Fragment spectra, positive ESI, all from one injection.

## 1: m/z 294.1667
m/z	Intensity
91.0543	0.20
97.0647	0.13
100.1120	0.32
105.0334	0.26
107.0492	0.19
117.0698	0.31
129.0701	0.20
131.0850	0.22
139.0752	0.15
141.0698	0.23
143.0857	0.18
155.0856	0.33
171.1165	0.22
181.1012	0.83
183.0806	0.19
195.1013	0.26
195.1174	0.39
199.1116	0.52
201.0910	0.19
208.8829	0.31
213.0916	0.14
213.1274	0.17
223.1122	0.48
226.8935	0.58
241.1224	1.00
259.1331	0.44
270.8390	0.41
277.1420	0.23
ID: Small ions: 100.1120 C6H14N+, 91.0543 C7H7+. Possible markers: 91.0543 (benzyl or tropylium). No confident formula. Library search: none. tR 200 s.

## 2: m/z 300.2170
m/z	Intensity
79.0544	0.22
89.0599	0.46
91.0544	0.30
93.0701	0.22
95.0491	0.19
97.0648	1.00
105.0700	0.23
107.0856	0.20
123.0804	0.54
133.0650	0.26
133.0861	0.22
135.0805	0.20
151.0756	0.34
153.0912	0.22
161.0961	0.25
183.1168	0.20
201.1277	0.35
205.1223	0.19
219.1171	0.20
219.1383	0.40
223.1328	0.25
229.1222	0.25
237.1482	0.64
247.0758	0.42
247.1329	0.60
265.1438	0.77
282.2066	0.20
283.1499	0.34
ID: Ion formula probably C16H30NO4+. tR 177 s.
Peak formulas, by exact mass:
- m/z 79.0544 C6H7+
- m/z 91.0544 C7H7+
- m/z 93.0701 C7H9+
- m/z 95.0491 C6H7O+
- m/z 97.0648 C6H9O+
- m/z 105.0700 C8H9+
- m/z 107.0856 C8H11+
- m/z 133.0650 C9H9O+
- m/z 135.0805 C9H11O+
- m/z 151.0756 C9H11O2+
- m/z 153.0912 C9H13O2+
- m/z 161.0961 C11H13O+
- m/z 183.1168 C14H15+
- m/z 201.1277 C14H17O+ loss of C2H13NO3
- m/z 205.1223 C13H17O2+ loss of C3H13NO2
- m/z 219.1383 C14H19O2+ loss of C2H11NO2
- m/z 223.1328 C13H19O3+ loss of C3H11NO
- m/z 237.1482 C14H21O3+ loss of C2H9NO
- m/z 282.2066 C16H28NO3+ loss of H2O

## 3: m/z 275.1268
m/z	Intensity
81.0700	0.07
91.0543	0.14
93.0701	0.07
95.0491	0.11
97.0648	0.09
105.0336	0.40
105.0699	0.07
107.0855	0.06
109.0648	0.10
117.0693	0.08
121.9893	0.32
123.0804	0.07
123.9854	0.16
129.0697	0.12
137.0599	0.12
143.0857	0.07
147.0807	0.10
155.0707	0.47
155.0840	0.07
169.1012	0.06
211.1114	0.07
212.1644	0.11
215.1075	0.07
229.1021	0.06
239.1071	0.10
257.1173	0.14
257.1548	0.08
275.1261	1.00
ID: Ion formula probably C14H20NaO4+. This ion alone may not settle the call. tR 188 s.
Peak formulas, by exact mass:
- m/z 81.0700 C6H9+
- m/z 91.0543 C7H7+
- m/z 93.0701 C7H9+
- m/z 95.0491 C6H7O+
- m/z 97.0648 C6H9O+
- m/z 105.0336 C7H5O+
- m/z 105.0699 C8H9+
- m/z 107.0855 C8H11+
- m/z 109.0648 C7H9O+
- m/z 117.0693 C9H9+
- m/z 129.0697 C10H9+
- m/z 137.0599 C8H9O2+
- m/z 143.0857 C11H11+
- m/z 147.0807 C10H11O+
- m/z 155.0707 C8H11O3+
- m/z 169.1012 C13H13+
- m/z 215.1075 C14H15O2+ loss of H5NaO2
- m/z 275.1261 C14H20NaO4+ (precursor)

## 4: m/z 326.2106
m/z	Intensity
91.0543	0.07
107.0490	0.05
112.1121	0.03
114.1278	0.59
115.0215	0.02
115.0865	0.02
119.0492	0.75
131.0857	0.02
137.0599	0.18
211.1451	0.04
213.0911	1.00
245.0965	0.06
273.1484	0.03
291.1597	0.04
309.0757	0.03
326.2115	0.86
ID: Ion formula probably C21H28NO2+. tR 192 s.
Peak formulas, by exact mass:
- m/z 91.0543 C7H7+
- m/z 107.0490 C7H7O+
- m/z 114.1278 C7H16N+
- m/z 119.0492 C8H7O+
- m/z 137.0599 C8H9O2+
- m/z 213.0911 C14H13O2+
- m/z 326.2115 C21H28NO2+ (precursor)

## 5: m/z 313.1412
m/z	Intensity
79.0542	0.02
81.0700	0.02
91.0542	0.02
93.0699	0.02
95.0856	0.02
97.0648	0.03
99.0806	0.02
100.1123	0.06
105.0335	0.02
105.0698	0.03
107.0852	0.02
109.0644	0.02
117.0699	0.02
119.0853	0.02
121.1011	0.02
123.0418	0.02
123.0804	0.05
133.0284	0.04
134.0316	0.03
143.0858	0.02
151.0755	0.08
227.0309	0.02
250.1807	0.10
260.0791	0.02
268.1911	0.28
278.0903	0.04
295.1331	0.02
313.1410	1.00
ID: Small ions: 143.0858 C11H11+, 121.1011 C9H13+, 119.0853 C9H11+, 117.0699 C9H9+, 107.0852 C8H11+, 105.0698 C8H9+, 100.1123 C6H14N+, 95.0856 C7H11+, 93.0699 C7H9+, 91.0542 C7H7+, 81.0700 C6H9+, 79.0542 C6H7+. No confident formula. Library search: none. tR 204 s.

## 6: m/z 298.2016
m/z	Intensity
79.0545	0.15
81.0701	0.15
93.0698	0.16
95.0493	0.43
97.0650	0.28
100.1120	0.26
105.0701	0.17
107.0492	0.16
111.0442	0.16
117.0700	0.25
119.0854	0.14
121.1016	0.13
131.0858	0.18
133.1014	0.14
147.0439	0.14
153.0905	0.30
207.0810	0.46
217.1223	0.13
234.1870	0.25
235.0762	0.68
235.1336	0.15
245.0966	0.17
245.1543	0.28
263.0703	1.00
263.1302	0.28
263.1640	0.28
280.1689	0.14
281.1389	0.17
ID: Ion formula probably C16H28NO4+. tR 202 s.
Peak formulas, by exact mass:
- m/z 79.0545 C6H7+
- m/z 81.0701 C6H9+
- m/z 93.0698 C7H9+
- m/z 95.0493 C6H7O+
- m/z 97.0650 C6H9O+
- m/z 105.0701 C8H9+
- m/z 107.0492 C7H7O+
- m/z 111.0442 C6H7O2+
- m/z 117.0700 C9H9+
- m/z 119.0854 C9H11+
- m/z 121.1016 C9H13+
- m/z 131.0858 C10H11+
- m/z 133.1014 C10H13+
- m/z 147.0439 C9H7O2+
- m/z 153.0905 C9H13O2+
- m/z 217.1223 C14H17O2+ loss of C2H11NO2
- m/z 234.1870 C15H24NO+ loss of CH2O2 + H2O
- m/z 235.1336 C14H19O3+ loss of C2H9NO
- m/z 245.1543 C16H21O2+ loss of 2 H2O + NH3
- m/z 263.1640 C16H23O3+ loss of H2O + NH3
- m/z 280.1689 C16H24O4+•

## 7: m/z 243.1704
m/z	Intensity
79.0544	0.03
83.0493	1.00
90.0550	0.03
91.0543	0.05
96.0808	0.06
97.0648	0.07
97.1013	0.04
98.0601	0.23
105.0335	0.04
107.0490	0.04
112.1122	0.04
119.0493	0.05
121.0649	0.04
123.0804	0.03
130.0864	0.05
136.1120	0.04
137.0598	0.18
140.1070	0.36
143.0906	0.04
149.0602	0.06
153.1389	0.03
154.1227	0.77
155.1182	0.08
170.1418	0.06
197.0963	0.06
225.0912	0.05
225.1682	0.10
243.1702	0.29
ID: Likely formula C12H22N2O3 ([M+H]+, ion C12H23N2O3+). tR 184 s.
Peak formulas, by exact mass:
- m/z 83.0493 C5H7O+
- m/z 91.0543 C7H7+
- m/z 96.0808 C6H10N+
- m/z 97.0648 C6H9O+
- m/z 97.1013 C7H13+
- m/z 98.0601 C5H8NO+
- m/z 119.0493 C8H7O+
- m/z 121.0649 C8H9O+
- m/z 130.0864 C6H12NO2+
- m/z 136.1120 C9H14N+
- m/z 140.1070 C8H14NO+
- m/z 154.1227 C9H16NO+ loss of C3H7NO2
- m/z 155.1182 C8H15N2O+ loss of C4H8O2
- m/z 243.1702 C12H23N2O3+ (precursor)

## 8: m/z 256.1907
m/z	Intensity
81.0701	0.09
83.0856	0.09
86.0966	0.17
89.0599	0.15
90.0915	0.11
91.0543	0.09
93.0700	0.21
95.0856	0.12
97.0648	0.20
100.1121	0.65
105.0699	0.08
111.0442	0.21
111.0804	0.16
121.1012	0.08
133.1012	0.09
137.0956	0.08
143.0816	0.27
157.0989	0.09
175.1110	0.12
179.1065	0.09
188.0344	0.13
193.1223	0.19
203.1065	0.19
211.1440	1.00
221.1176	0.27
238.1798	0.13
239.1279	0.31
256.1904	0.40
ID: Ion formula probably C14H26NO3+. tR 175 s.
Peak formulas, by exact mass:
- m/z 81.0701 C6H9+
- m/z 83.0856 C6H11+
- m/z 86.0966 C5H12N+
- m/z 90.0915 C4H12NO+
- m/z 91.0543 C7H7+
- m/z 93.0700 C7H9+
- m/z 95.0856 C7H11+
- m/z 97.0648 C6H9O+
- m/z 100.1121 C6H14N+
- m/z 105.0699 C8H9+
- m/z 111.0442 C6H7O2+
- m/z 111.0804 C7H11O+
- m/z 121.1012 C9H13+
- m/z 133.1012 C10H13+
- m/z 137.0956 C9H13O+
- m/z 175.1110 C12H15O+ loss of C2H11NO2
- m/z 179.1065 C11H15O2+ loss of C3H11NO
- m/z 193.1223 C12H17O2+ loss of C2H9NO
- m/z 238.1798 C14H24NO2+ loss of H2O
- m/z 256.1904 C14H26NO3+ (precursor)

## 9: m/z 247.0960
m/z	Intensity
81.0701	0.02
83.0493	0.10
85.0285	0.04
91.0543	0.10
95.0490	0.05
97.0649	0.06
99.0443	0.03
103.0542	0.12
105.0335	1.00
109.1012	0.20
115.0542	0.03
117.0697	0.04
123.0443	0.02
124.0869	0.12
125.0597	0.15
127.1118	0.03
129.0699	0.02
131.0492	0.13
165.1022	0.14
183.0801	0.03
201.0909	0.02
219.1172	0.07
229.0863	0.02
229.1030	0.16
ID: Likely formula C14H14O4 ([M+H]+, ion C14H15O4+). tR 204 s.
Peak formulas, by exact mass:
- m/z 83.0493 C5H7O+
- m/z 85.0285 C4H5O2+
- m/z 91.0543 C7H7+
- m/z 95.0490 C6H7O+
- m/z 97.0649 C6H9O+
- m/z 103.0542 C8H7+
- m/z 105.0335 C7H5O+
- m/z 117.0697 C9H9+
- m/z 125.0597 C7H9O2+
- m/z 131.0492 C9H7O+

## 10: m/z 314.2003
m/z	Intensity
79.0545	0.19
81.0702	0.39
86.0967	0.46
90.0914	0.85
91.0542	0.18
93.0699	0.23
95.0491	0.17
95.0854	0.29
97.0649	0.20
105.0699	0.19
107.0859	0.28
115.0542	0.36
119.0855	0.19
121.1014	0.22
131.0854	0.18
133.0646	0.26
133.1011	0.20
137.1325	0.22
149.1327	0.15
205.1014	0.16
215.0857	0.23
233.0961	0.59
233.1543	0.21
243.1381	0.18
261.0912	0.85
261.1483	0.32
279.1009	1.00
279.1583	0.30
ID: Small ions: 149.1327 C11H17+, 137.1325 C10H17+, 133.1011 C10H13+, 121.1014 C9H13+, 119.0855 C9H11+, 107.0859 C8H11+, 105.0699 C8H9+, 95.0854 C7H11+, 93.0699 C7H9+, 91.0542 C7H7+, 90.0914 C4H12NO+, 86.0967 C5H12N+, 81.0702 C6H9+, 79.0545 C6H7+. Possible markers: 91.0542 (benzyl or tropylium), 86.0967 (leucine or isoleucine immonium). No confident formula. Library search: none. tR 181 s.

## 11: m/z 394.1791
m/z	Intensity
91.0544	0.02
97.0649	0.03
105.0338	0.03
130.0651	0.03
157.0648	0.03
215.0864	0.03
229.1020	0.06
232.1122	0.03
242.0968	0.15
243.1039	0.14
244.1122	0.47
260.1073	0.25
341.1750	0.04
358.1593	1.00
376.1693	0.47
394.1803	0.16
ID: Losses from the precursor: H2O to 376.1693, 2 H2O to 358.1593. Candidate ion formulas, none certain: C27H24NO2+ (95% of fragment height); C19H28N3O4S+ (98% of fragment height). If C27H24NO2+: fragments: 376.1693 C27H22NO+, 358.1593 C27H20N+, 260.1073 C18H14NO+, 244.1122 C18H14N+, 242.0968 C18H12N+, 229.1020 C18H13+. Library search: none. tR 198 s.

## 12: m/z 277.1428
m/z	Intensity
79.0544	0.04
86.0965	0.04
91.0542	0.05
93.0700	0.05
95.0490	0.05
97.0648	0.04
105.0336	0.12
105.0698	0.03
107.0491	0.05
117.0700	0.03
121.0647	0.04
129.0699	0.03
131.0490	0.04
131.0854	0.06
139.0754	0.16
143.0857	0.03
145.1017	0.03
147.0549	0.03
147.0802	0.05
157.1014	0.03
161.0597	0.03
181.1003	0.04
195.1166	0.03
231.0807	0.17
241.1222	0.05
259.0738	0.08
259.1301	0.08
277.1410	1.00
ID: The ion at 139.0754 would be the monomer if this is a proton-bound dimer. Losses from the precursor: 2 H2O to 241.1222, C5H8O4 to 145.1017, C6H10O4 to 131.0854. Small ions: 157.1014 C12H13+, 145.1017 C11H13+, 143.0857 C11H11+, 131.0854 C10H11+, 129.0699 C10H9+, 117.0700 C9H9+, 105.0698 C8H9+, 93.0700 C7H9+, 91.0542 C7H7+, 86.0965 C5H12N+, 79.0544 C6H7+. Possible markers: 91.0542 (benzyl or tropylium), 86.0965 (leucine or isoleucine immonium). No confident formula. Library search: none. tR 178 s.

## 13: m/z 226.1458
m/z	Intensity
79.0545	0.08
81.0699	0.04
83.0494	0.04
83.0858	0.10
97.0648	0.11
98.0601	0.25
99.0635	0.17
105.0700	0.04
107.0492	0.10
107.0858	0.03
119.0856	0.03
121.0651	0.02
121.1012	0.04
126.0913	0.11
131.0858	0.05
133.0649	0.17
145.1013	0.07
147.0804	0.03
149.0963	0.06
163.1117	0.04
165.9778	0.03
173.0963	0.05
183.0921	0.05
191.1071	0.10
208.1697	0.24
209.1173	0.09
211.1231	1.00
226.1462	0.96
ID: Small ions: 83.0858 C6H11+, 79.0545 C6H7+. No confident formula. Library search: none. tR 182 s.

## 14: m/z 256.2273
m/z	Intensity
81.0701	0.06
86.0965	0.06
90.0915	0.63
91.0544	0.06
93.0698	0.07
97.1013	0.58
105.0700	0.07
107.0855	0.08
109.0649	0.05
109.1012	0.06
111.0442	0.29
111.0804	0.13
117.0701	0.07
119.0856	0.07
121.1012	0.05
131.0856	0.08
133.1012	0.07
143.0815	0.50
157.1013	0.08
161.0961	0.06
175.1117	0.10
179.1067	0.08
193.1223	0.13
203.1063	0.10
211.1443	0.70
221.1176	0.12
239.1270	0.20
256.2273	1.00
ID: Ion formula probably C15H30NO2+. tR 181 s.
Peak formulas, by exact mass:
- m/z 81.0701 C6H9+
- m/z 86.0965 C5H12N+
- m/z 90.0915 C4H12NO+
- m/z 91.0544 C7H7+
- m/z 93.0698 C7H9+
- m/z 97.1013 C7H13+
- m/z 105.0700 C8H9+
- m/z 107.0855 C8H11+
- m/z 109.0649 C7H9O+
- m/z 109.1012 C8H13+
- m/z 111.0442 C6H7O2+
- m/z 111.0804 C7H11O+
- m/z 117.0701 C9H9+
- m/z 119.0856 C9H11+
- m/z 121.1012 C9H13+
- m/z 131.0856 C10H11+
- m/z 133.1012 C10H13+
- m/z 256.2273 C15H30NO2+ (precursor)

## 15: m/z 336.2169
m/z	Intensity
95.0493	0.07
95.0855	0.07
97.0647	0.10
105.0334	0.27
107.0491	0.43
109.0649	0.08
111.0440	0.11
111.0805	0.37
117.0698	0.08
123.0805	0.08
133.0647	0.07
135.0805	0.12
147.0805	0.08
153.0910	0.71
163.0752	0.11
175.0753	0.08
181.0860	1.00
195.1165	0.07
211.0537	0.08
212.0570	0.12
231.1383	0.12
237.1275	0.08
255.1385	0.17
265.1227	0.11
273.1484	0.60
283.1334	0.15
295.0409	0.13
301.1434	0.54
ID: Ion formula probably C19H30NO4+. tR 204 s.
Peak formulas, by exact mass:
- m/z 95.0493 C6H7O+
- m/z 95.0855 C7H11+
- m/z 97.0647 C6H9O+
- m/z 105.0334 C7H5O+
- m/z 107.0491 C7H7O+
- m/z 109.0649 C7H9O+
- m/z 111.0440 C6H7O2+
- m/z 111.0805 C7H11O+
- m/z 117.0698 C9H9+
- m/z 133.0647 C9H9O+
- m/z 135.0805 C9H11O+
- m/z 147.0805 C10H11O+
- m/z 153.0910 C9H13O2+
- m/z 163.0752 C10H11O2+
- m/z 175.0753 C11H11O2+
- m/z 181.0860 C10H13O3+
- m/z 231.1383 C15H19O2+
- m/z 237.1275 C17H17O+ loss of C2H13NO3
- m/z 255.1385 C17H19O2+ loss of C2H11NO2
- m/z 273.1484 C17H21O3+ loss of C2H9NO

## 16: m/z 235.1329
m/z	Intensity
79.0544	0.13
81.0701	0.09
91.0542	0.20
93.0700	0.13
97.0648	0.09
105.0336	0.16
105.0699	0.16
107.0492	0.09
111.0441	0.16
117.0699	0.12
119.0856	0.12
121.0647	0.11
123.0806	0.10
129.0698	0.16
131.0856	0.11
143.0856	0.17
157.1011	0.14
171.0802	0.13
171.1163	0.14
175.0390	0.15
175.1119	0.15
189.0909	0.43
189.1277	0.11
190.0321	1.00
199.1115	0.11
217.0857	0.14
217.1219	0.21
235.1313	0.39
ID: Likely formula C14H18O3 ([M+H]+, ion C14H19O3+). tR 190 s.
Peak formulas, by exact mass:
- m/z 79.0544 C6H7+
- m/z 81.0701 C6H9+
- m/z 91.0542 C7H7+
- m/z 93.0700 C7H9+
- m/z 97.0648 C6H9O+
- m/z 105.0336 C7H5O+
- m/z 105.0699 C8H9+
- m/z 107.0492 C7H7O+
- m/z 111.0441 C6H7O2+
- m/z 117.0699 C9H9+
- m/z 119.0856 C9H11+
- m/z 121.0647 C8H9O+
- m/z 129.0698 C10H9+
- m/z 131.0856 C10H11+
- m/z 143.0856 C11H11+ loss of C3H8O3
- m/z 157.1011 C12H13+ loss of C2H6O3
- m/z 171.0802 C12H11O+ loss of C2H8O2
- m/z 171.1163 C13H15+ loss of CH2O2 + H2O
- m/z 175.1119 C12H15O+ loss of C2H4O2
- m/z 189.0909 C12H13O2+ loss of C2H6O
- m/z 189.1277 C13H17O+ loss of CH2O2
- m/z 199.1115 C14H15O+ loss of 2 H2O
- m/z 217.1219 C14H17O2+ loss of H2O
- m/z 235.1313 C14H19O3+ (precursor)

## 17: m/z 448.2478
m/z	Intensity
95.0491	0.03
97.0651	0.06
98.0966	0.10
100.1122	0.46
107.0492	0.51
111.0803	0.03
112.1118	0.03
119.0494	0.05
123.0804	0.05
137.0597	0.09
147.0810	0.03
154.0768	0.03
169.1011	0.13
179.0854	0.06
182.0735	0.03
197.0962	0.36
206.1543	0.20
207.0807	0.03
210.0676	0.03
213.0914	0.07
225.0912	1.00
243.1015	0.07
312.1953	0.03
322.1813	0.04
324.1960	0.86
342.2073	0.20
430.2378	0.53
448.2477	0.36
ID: Ion formula probably C28H34NO4+. tR 208 s.
Peak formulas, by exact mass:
- m/z 97.0651 C6H9O+
- m/z 98.0966 C6H12N+
- m/z 100.1122 C6H14N+
- m/z 107.0492 C7H7O+
- m/z 119.0494 C8H7O+
- m/z 137.0597 C8H9O2+
- m/z 169.1011 C13H13+
- m/z 179.0854 C14H11+
- m/z 197.0962 C14H13O+
- m/z 206.1543 C13H20NO+
- m/z 213.0914 C14H13O2+
- m/z 225.0912 C15H13O2+
- m/z 243.1015 C15H15O3+
- m/z 322.1813 C21H24NO2+
- m/z 324.1960 C21H26NO2+
- m/z 342.2073 C21H28NO3+
- m/z 430.2378 C28H32NO3+ loss of H2O
- m/z 448.2477 C28H34NO4+ (precursor)

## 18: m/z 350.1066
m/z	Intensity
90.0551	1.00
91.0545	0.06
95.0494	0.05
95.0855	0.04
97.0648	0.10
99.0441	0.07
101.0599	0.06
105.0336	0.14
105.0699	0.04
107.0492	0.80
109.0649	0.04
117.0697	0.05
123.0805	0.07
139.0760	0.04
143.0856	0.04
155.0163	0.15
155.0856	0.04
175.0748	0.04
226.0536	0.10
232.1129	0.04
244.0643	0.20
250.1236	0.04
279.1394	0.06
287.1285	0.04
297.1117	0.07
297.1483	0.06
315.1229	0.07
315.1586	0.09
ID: Small ions: 91.0545 C7H7+, 90.0551 C3H8NO2+. Candidate ion formulas, none certain: C17H20NO5S+ (81% of fragment height). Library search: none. tR 195 s.

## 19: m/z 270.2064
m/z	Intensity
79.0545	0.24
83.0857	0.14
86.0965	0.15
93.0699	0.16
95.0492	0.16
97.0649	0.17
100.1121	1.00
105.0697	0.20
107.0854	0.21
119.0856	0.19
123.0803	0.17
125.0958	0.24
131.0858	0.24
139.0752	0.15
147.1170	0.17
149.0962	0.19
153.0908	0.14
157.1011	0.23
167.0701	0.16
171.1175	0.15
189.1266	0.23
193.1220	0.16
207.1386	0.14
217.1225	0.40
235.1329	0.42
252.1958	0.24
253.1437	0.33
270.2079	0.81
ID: Likely formula C15H27NO3 ([M+H]+, ion C15H28NO3+). tR 196 s.
Peak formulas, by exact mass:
- m/z 79.0545 C6H7+
- m/z 83.0857 C6H11+
- m/z 86.0965 C5H12N+
- m/z 93.0699 C7H9+
- m/z 95.0492 C6H7O+
- m/z 97.0649 C6H9O+
- m/z 100.1121 C6H14N+
- m/z 105.0697 C8H9+
- m/z 107.0854 C8H11+
- m/z 119.0856 C9H11+
- m/z 125.0958 C8H13O+
- m/z 131.0858 C10H11+
- m/z 139.0752 C8H11O2+
- m/z 147.1170 C11H15+
- m/z 153.0908 C9H13O2+
- m/z 157.1011 C12H13+
- m/z 171.1175 C13H15+ loss of C2H13NO3
- m/z 189.1266 C13H17O+ loss of C2H11NO2
- m/z 193.1220 C12H17O2+ loss of C3H11NO
- m/z 207.1386 C13H19O2+ loss of C2H9NO
- m/z 252.1958 C15H26NO2+ loss of H2O
- m/z 270.2079 C15H28NO3+ (precursor)

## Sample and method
Sample origin: Marinobacter
Mass spectrometer: Q Exactive
Preparation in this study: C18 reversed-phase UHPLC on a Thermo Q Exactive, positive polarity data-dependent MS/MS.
Run details: treatment: iron 3 mM
Title: Bacterial inhibitory zone exp 20190118
